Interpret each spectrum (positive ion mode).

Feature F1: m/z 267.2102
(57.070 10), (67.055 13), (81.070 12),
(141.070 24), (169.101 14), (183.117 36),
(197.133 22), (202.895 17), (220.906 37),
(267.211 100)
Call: Ion formula probably C20H27+. Observed at 6.6 min.
Peak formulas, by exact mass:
  m/z 57.070 C4H9+
  m/z 67.055 C5H7+
  m/z 81.070 C6H9+ (loss of C14H18)
  m/z 141.070 C11H9+ (loss of C9H18)
  m/z 169.101 C13H13+ (loss of C7H14)
  m/z 183.117 C14H15+ (loss of C6H12)
  m/z 197.133 C15H17+ (loss of C5H10)
  m/z 267.211 C20H27+ precursor

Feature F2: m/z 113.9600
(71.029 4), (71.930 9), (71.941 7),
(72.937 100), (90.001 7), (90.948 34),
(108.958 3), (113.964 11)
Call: Likely inorganic or metal-containing ion. Observed at 6.7 min.

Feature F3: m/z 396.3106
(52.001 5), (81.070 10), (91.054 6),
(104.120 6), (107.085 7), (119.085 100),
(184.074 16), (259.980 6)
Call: Ion formula probably C23H42NO4+. Observed at 6.6 min.
Peak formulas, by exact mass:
  m/z 81.070 C6H9+
  m/z 91.054 C7H7+
  m/z 107.085 C8H11+
  m/z 119.085 C9H11+
  m/z 184.074 C9H12O4+•

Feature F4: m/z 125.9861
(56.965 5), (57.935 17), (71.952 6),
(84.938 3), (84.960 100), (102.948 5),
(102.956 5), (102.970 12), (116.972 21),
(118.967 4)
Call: Likely inorganic or metal-containing ion. Observed at 6.7 min.

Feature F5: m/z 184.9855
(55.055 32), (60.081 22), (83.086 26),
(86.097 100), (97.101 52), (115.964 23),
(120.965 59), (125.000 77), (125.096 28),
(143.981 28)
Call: Likely inorganic or metal-containing ion. A better scan would help confirm this. Observed at 6.6 min.

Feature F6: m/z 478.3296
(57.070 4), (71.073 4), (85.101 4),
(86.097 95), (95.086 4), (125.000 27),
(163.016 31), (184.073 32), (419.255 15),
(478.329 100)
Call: Probably LPC 16:0, C24H50NO7P, as [M+H-H2O]+. Observed at 6.7 min.
Peak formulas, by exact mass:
  m/z 57.070 C4H9+
  m/z 85.101 C6H13+
  m/z 86.097 C5H12N+
  m/z 125.000 C2H6O4P+
  m/z 163.016 C5H8O4P+
  m/z 184.073 C5H15NO4P+
  m/z 419.255 C21H40O6P+ (loss of C3H9N)
  m/z 478.329 C24H49NO6P+ precursor

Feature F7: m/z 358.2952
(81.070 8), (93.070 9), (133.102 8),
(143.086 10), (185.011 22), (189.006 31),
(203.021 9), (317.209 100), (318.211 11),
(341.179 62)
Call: The ion is C20H40NO4+. A better scan would help confirm this. Some main peaks are unassigned, so the spectrum may be mixed. Observed at 6.5 min.

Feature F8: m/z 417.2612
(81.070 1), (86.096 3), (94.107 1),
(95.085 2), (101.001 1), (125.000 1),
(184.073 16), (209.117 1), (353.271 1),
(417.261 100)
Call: By mass alone: 95.085 C7H11+, 86.096 C5H12N+, 81.070 C6H9+. Observed at 6.5 min.

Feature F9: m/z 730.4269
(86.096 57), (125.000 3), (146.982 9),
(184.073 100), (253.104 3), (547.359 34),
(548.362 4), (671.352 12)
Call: Ion formula probably C35H66NNaO11P+. Class: Glycerophospholipids. Observed at 6.7 min.
Peak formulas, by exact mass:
  m/z 86.096 C5H12N+
  m/z 146.982 C2H5NaO4P+
  m/z 671.352 C32H57NaO11P+ (loss of C3H9N)

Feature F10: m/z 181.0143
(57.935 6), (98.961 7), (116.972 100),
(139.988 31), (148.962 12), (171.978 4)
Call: Likely inorganic or metal-containing ion. Observed at 6.6 min.

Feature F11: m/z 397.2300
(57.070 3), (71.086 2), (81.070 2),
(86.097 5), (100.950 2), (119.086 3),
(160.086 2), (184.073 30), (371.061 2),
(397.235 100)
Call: By mass alone: 119.086 C9H11+, 86.097 C5H12N+, 81.070 C6H9+, 71.086 C5H11+, 57.070 C4H9+. Observed at 6.7 min.

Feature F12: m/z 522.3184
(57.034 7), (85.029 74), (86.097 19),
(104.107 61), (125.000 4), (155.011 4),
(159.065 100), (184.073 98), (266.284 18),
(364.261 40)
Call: Tentatively the lipid PE O-20:2;O (C25H48NO8P, [M+H]+). Observed at 6.6 min.
Peak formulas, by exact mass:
  m/z 57.034 C3H5O+
  m/z 85.029 C4H5O2+
  m/z 86.097 C5H12N+
  m/z 104.107 C5H14NO+
  m/z 155.011 C3H8O5P+
  m/z 159.065 C7H11O4+
  m/z 184.073 C5H15NO4P+
  m/z 266.284 C18H36N+
  m/z 364.261 C18H39NO4P+ (loss of C7H10O4)

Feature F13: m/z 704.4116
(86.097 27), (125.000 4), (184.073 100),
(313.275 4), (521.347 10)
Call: Ion formula probably C33H64NNaO11P+. Observed at 6.5 min.
Peak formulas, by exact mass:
  m/z 86.097 C5H12N+

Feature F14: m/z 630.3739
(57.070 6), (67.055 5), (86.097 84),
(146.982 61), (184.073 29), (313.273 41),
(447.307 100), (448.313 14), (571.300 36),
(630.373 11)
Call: Tentatively the lipid PC 22:1;O (C30H58NO9P, [M+Na]+). Observed at 6.5 min.
Peak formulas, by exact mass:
  m/z 57.070 C4H9+
  m/z 67.055 C5H7+
  m/z 86.097 C5H12N+
  m/z 146.982 C2H5NaO4P+
  m/z 313.273 C19H37O3+
  m/z 447.307 C25H44NaO5+ (loss of C5H14NO4P)
  m/z 571.300 C27H49NaO9P+ (loss of C3H9N)
  m/z 630.373 C30H58NNaO9P+ precursor

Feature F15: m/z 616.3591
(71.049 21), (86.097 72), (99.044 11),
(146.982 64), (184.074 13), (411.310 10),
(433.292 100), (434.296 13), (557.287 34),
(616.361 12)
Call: Tentatively the lipid PC 21:1;O (C29H56NO9P, [M+Na]+). Observed at 6.6 min.
Peak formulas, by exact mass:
  m/z 71.049 C4H7O+
  m/z 86.097 C5H12N+
  m/z 99.044 C5H7O2+
  m/z 146.982 C2H5NaO4P+
  m/z 433.292 C24H42NaO5+ (loss of C5H14NO4P)
  m/z 557.287 C26H47NaO9P+ (loss of C3H9N)
  m/z 616.361 C29H56NNaO9P+ precursor

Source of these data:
Source: Mus musculus
MS platform: Q Exactive
Preparation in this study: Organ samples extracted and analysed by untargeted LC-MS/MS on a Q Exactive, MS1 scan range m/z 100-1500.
This injection: material: heart; sex: female
Title: ABX 3D Mouse Plates 22-28
